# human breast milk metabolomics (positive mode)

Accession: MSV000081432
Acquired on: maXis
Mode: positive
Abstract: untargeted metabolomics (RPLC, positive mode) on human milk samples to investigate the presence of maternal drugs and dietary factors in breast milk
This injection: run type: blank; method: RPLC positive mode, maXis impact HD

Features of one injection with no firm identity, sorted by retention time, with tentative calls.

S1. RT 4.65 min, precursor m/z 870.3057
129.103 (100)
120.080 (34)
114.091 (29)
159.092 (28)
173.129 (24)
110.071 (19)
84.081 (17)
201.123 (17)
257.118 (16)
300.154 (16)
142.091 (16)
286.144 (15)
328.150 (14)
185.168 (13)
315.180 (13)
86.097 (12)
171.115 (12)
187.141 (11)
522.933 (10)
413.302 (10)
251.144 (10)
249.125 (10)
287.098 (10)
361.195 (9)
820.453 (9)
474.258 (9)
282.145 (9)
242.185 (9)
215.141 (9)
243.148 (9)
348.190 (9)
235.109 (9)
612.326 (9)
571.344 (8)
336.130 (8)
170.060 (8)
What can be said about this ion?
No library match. No formula scored well. Low-mass fragments fit 86.097 C5H12N+, 84.081 C5H10N+. Possible markers: 84.081 (lysine or pipecolate immonium).

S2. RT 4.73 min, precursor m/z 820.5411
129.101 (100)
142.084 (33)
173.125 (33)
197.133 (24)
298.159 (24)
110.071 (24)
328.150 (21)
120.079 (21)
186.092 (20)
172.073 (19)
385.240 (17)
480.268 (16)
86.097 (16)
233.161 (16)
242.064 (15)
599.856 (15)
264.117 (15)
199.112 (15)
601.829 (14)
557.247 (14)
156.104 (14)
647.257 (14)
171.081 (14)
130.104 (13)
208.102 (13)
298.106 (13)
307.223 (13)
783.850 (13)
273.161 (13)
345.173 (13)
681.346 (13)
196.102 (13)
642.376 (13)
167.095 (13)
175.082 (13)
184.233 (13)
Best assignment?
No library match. No formula scored well. Low-mass fragments fit 156.104 C8H14NO2+, 86.097 C5H12N+. Possible markers: 86.097 (leucine or isoleucine immonium).

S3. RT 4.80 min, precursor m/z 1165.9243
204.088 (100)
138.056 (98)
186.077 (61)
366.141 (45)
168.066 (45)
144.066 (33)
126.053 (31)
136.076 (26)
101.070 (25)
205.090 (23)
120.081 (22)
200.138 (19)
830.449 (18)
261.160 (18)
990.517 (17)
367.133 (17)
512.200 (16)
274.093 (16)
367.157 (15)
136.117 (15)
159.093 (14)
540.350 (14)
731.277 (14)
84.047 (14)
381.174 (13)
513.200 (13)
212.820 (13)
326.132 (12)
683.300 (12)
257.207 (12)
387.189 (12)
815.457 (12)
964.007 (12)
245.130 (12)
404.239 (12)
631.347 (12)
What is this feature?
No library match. No formula scored well. Low-mass fragments fit 120.081 C8H10N+, 101.070 C4H9N2O+. Possible markers: 120.081 (phenylalanine immonium).

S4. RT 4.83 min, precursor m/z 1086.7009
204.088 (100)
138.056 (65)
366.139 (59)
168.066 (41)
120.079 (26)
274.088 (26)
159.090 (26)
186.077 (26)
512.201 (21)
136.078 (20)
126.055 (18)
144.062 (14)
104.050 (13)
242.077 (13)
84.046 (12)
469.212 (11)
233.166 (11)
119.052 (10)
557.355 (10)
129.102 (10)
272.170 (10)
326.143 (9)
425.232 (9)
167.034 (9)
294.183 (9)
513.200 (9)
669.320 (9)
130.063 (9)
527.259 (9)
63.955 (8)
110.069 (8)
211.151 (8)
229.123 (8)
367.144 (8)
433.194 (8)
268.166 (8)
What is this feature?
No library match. No formula scored well. Low-mass fragments fit 84.046 C4H6NO+.

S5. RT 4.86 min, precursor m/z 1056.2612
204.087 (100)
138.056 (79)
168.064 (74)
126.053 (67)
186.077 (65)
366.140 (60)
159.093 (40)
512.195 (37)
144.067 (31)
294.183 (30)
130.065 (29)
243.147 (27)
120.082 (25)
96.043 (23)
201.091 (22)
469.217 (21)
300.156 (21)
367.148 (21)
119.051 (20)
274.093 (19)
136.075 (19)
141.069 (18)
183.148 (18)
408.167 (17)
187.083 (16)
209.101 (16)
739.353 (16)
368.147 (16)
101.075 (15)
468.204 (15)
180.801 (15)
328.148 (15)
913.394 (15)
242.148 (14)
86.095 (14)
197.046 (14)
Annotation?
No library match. No formula scored well. Low-mass fragments fit 120.082 C8H10N+. Possible markers: 120.082 (phenylalanine immonium).

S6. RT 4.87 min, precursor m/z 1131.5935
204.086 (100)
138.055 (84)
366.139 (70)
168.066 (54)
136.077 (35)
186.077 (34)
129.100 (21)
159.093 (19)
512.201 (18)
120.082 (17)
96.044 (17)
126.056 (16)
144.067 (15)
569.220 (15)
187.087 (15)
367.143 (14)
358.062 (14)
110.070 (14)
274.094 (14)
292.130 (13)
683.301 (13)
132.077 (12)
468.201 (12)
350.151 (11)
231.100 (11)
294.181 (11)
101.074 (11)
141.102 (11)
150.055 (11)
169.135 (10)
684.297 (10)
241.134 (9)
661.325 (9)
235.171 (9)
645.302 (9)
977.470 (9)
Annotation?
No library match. No formula scored well. Low-mass fragments fit 169.135 C9H17N2O+, 120.082 C8H10N+. Possible markers: 120.082 (phenylalanine immonium).

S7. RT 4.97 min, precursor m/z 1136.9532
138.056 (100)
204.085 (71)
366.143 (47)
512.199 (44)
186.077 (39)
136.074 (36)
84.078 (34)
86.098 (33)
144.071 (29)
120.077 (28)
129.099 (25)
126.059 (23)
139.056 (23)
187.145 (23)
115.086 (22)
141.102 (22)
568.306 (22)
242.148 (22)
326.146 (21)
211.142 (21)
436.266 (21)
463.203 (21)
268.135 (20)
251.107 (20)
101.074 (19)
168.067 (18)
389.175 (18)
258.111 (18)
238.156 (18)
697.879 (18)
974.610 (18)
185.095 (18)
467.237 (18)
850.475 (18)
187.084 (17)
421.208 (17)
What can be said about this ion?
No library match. No formula scored well. Low-mass fragments fit 115.086 C5H11N2O+, 86.098 C5H12N+. Possible markers: 86.098 (leucine or isoleucine immonium).

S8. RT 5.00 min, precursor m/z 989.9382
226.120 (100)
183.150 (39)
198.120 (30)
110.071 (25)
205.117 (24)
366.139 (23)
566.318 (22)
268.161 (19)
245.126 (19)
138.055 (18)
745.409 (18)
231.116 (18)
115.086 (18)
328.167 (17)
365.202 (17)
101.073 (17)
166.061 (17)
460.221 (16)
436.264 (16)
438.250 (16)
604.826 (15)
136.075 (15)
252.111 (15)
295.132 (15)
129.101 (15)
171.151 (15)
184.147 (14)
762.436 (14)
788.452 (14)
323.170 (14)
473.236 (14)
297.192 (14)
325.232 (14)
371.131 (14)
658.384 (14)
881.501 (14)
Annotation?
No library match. No formula scored well. Low-mass fragments fit 115.086 C5H11N2O+, 101.073 C4H9N2O+.

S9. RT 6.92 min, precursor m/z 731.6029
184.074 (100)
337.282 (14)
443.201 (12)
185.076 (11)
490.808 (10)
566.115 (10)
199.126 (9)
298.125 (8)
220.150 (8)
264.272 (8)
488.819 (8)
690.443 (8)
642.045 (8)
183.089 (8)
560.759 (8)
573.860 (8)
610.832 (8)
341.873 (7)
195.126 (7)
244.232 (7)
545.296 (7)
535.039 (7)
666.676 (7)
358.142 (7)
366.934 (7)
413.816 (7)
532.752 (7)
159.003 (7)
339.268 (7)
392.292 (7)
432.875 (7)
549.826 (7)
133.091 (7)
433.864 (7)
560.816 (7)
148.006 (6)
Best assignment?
Tentative composition C41H84N2O6P+.
Assigned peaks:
183.089: C5H16N2O3P+
184.074: C5H15NO4P+
337.282: C20H37N2O2+

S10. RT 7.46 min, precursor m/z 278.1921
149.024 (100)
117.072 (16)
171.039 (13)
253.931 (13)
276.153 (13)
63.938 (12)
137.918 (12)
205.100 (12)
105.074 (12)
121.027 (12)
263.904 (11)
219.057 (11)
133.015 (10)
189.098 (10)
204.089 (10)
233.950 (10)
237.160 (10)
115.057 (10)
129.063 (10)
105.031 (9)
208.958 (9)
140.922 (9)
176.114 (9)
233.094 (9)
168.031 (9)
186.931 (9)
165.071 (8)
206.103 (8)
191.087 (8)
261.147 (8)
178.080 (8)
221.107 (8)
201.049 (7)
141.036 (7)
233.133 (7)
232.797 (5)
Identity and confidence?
Tentative composition C20H24N+. This scan alone may not settle the call. Some main peaks are unassigned, so the spectrum may be mixed.

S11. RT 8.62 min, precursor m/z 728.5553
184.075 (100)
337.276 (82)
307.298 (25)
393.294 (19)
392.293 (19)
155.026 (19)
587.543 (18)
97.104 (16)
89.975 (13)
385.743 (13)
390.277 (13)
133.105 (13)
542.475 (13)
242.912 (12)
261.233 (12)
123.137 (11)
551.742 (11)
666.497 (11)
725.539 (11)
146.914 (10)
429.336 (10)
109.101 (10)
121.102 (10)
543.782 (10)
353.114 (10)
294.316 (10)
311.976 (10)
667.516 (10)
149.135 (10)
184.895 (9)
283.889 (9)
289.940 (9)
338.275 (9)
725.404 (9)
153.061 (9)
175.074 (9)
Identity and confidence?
Tentative composition C41H79NO7P+. This scan alone may not settle the call.
Assigned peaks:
109.101: C8H13+
121.102: C9H13+
294.316: C20H40N+
307.298: C21H39O+
337.276: C21H37O3+
587.543: C39H71O3+ loss of C2H8NO4P

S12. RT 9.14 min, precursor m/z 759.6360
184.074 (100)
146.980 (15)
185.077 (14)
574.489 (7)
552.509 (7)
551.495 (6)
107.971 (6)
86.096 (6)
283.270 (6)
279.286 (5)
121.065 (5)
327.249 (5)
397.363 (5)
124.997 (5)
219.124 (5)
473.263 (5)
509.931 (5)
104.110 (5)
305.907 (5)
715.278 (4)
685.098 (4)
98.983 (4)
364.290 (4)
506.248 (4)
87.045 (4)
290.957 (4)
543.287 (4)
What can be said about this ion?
Probably SM 38:1;O2, C43H87N2O6P, as [M+H]+.
Assigned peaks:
86.096: C5H12N+
87.045: C4H7O2+
121.065: C8H9O+
124.997: C4HN2O3+

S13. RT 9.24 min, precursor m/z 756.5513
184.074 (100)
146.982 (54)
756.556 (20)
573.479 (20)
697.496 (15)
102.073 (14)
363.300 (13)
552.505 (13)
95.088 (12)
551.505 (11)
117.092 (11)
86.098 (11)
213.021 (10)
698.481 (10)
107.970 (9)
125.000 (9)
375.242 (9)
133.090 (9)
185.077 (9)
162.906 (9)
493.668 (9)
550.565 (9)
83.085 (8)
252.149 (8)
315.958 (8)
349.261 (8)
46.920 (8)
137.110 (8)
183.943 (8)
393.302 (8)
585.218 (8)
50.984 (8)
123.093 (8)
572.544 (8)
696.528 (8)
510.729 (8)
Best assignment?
Ion C42H79NO8P+, likely [M+H-H2O]+ of C42H80NO9P; structure open.
Assigned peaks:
83.085: C6H11+
86.098: C5H12N+
117.092: C6H13O2+
125.000: C2H6O4P+
393.302: C24H41O4+
551.505: C35H67O4+
572.544: C38H70NO2+ loss of C4H9O6P
696.528: C40H75NO6P+ loss of C2H4O2
698.481: C38H69NO8P+ loss of C4H10
756.556: C42H79NO8P+ (precursor)

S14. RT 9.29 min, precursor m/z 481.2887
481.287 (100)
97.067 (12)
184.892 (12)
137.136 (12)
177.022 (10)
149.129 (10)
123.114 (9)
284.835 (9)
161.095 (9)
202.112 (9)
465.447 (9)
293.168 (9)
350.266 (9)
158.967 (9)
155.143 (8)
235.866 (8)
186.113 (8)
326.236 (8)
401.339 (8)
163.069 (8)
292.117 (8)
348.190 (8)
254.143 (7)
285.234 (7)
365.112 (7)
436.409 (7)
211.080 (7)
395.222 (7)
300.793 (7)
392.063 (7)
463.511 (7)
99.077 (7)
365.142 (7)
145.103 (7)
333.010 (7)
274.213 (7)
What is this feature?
Tentative composition C30H38N2NaO2+. Another ion of the same compound would help confirm this.

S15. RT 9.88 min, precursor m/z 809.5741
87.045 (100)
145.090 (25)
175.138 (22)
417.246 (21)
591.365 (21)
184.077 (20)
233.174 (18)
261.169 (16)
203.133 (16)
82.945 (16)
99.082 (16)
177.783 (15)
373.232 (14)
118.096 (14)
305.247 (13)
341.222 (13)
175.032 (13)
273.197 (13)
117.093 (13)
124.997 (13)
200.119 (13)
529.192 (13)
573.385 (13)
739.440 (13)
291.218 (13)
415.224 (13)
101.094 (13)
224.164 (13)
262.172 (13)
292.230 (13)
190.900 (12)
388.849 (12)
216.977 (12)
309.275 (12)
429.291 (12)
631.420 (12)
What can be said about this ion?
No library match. No formula scored well. Low-mass fragments fit 117.093 C6H13O2+, 87.045 C4H7O2+.
